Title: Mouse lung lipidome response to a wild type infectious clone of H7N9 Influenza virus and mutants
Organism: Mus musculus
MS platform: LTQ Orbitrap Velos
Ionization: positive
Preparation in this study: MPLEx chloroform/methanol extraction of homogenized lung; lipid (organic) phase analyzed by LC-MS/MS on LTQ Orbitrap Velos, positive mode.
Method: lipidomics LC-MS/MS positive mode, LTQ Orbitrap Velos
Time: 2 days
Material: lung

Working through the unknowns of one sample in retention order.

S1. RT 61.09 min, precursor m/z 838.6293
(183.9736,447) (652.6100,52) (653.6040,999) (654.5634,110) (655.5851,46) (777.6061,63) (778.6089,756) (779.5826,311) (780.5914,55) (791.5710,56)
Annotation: A weak lead: PC 38:1, C46H90NO8P, [M+Na]+. Another ion of the same compound would help confirm this. (p = 0.55).
Fragment ions: 778.6089 C44H86NNaO6P+

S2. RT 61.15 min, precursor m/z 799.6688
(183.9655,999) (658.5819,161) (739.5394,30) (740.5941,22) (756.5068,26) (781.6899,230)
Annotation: The ion is C46H92N2O6P+. This scan alone may not settle the call.

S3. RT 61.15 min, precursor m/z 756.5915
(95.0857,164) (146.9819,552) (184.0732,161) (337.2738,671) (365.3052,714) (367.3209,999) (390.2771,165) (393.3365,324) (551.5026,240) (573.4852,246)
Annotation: Ion formula probably C43H83NO7P+. (p = 0.69).
Fragment ions: 551.5026 C35H67O4+; 393.3365 C25H45O3+; 390.2771 C20H41NO4P+; 367.3209 C23H43O3+; 365.3052 C23H41O3+; 337.2738 C21H37O3+; 184.0732 C5H15NO4P+; 95.0857 C7H11+

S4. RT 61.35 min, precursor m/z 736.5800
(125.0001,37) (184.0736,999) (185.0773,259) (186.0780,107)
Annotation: A weak lead: PC O-32:0;O, C40H82NO8P, [M+H]+. (p = 0.83).
Fragment ions: 184.0736 C5H15NO4P+

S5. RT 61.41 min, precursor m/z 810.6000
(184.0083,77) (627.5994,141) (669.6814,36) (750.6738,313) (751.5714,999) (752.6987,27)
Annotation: Ion formula probably C46H85NO8P+. Some main peaks are unassigned, so the spectrum may be mixed.

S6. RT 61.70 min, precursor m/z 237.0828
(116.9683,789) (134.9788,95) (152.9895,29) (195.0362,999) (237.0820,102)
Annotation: Reads as calcium adduct ion (CaC8H21O3S+). (p = 0.93)

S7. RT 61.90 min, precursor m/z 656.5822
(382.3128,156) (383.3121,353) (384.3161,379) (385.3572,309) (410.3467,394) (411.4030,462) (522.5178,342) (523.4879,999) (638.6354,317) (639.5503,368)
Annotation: Ion formula probably C39H78NO6+.

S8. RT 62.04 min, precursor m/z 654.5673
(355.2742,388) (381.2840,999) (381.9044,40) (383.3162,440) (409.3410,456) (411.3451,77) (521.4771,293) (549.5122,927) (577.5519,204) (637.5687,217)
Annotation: The ion is C39H76NO6+. This scan alone may not settle the call.

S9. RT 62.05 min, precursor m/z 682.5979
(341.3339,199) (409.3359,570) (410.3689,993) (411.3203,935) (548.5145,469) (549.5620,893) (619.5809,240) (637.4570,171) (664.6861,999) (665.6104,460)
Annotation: Ion formula probably C41H80NO6+.

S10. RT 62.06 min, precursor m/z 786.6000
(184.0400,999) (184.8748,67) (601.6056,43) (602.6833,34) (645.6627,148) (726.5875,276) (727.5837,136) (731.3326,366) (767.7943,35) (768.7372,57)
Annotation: Ion formula probably C44H85NO8P+. Likely class: Glycerophospholipids. (p = 0.73).
Fragment ions: 184.0400 C11H6NO2+

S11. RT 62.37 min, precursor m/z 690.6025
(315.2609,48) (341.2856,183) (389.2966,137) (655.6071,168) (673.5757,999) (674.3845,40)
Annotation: Ion formula probably C43H80NO5+.
Fragment ions: 673.5757 C43H77O5+; 341.2856 C24H37O+

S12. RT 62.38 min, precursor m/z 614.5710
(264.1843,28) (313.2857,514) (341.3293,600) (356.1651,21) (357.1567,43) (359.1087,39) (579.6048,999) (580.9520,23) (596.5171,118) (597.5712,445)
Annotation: Ion formula probably C37H76NO5+. This scan alone may not settle the call.

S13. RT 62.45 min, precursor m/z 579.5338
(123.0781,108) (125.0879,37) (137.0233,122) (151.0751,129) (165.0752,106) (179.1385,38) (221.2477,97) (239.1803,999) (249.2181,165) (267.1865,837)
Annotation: The ion is C37H71O4+. This scan alone may not settle the call.

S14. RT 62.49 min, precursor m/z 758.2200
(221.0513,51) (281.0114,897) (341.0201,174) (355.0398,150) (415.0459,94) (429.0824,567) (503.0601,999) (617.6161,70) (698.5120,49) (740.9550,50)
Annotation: Likely siloxane background ion. This scan alone may not settle the call. (p = 0.93)

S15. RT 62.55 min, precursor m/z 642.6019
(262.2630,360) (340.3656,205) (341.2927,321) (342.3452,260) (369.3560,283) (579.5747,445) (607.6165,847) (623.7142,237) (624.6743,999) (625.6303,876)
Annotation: Ion formula probably C39H80NO5+. Some main peaks are unassigned, so the spectrum may be mixed.

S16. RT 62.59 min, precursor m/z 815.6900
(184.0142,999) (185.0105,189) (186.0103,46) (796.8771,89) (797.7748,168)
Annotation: Ion formula probably C47H94N2O6P+. What was isolated is the M+2 isotope of that ion. (p = 0.63)

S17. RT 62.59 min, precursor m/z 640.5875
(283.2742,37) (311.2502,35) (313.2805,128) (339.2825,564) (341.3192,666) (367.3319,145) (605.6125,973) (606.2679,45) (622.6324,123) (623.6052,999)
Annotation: Ion formula probably C39H78NO5+. Some main peaks are unassigned, so the spectrum may be mixed.

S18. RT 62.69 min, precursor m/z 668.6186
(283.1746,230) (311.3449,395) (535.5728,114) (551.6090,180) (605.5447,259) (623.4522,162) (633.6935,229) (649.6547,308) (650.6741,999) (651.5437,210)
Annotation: Ion formula probably C41H82NO5+. Some main peaks are unassigned, so the spectrum may be mixed.

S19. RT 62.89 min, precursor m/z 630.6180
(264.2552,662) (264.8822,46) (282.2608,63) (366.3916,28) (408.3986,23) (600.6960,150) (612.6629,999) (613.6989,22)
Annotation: The ion is C42H80NO2+. This scan alone may not settle the call. Some main peaks are unassigned, so the spectrum may be mixed.

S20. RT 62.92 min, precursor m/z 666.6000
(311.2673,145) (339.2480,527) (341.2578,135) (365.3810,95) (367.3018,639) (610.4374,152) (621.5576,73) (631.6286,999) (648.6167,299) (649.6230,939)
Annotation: Ion formula probably C41H80NO5+. This scan alone may not settle the call. Some main peaks are unassigned, so the spectrum may be mixed.

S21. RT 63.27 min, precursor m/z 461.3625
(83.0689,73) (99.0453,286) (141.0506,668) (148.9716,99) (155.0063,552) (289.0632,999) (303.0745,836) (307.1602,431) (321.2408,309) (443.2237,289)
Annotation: The ion is C29H49O4+. This scan alone may not settle the call. Some main peaks are unassigned, so the spectrum may be mixed.

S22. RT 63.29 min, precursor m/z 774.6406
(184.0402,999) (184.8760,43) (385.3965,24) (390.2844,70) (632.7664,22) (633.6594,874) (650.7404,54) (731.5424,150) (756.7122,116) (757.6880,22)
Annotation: Ion formula probably C44H89NO7P+. This scan alone may not settle the call.

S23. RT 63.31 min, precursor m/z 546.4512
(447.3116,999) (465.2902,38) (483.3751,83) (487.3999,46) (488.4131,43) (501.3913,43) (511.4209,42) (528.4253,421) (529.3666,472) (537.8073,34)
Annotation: Ion formula probably C34H60NO4+. This scan alone may not settle the call. Some main peaks are unassigned, so the spectrum may be mixed.

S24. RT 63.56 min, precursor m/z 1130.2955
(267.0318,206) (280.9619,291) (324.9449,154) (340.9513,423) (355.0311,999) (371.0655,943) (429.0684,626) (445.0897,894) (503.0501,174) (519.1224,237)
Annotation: Likely siloxane background ion. This scan alone may not settle the call. (p = 0.93)

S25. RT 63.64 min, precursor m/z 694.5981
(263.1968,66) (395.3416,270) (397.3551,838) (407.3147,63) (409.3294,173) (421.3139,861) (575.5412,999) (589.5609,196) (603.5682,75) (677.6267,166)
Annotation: The ion is C42H80NO6+. Likely class: Glycerolipids. This scan alone may not settle the call. (p = 0.96).
Fragment ions: 575.5412 C38H71O3+; 407.3147 C25H43O4+

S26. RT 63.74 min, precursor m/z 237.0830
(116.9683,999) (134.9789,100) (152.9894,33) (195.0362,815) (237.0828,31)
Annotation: Reads as calcium adduct ion (CaC8H21O3S+). (p = 0.93)

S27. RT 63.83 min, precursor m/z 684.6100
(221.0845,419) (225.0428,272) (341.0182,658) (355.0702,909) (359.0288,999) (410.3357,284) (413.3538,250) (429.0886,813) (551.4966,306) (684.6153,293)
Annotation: Unknown.

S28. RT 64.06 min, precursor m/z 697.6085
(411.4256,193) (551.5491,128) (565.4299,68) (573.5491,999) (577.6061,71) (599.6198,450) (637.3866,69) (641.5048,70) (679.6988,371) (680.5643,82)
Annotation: Likely inorganic or metal-containing ion. (p = 0.65)

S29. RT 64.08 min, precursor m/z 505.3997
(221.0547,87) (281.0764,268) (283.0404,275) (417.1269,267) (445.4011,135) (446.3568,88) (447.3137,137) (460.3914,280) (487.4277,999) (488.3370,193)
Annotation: Ion formula probably C30H53N2O4+. This scan alone may not settle the call.

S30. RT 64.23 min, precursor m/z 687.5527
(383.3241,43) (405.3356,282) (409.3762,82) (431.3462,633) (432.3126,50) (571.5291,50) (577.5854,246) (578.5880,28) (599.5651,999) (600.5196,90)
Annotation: The ion is C41H76NaO6+. This scan alone may not settle the call.

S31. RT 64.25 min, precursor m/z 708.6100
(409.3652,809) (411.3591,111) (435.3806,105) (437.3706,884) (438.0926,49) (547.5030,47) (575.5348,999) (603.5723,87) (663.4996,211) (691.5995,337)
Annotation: The ion is C43H82NO6+. This scan alone may not settle the call.

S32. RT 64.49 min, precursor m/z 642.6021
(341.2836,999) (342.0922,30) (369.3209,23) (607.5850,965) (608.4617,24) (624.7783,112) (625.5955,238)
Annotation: The ion is C39H80NO5+. This scan alone may not settle the call.

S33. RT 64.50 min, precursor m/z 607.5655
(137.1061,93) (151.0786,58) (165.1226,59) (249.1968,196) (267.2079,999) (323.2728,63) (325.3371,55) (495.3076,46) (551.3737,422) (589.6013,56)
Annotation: The ion is C39H75O4+. This scan alone may not settle the call.

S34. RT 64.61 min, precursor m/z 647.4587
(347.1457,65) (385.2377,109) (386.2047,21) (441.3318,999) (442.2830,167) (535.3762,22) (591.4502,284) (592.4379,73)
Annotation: The ion is C42H64O3P+. This scan alone may not settle the call.
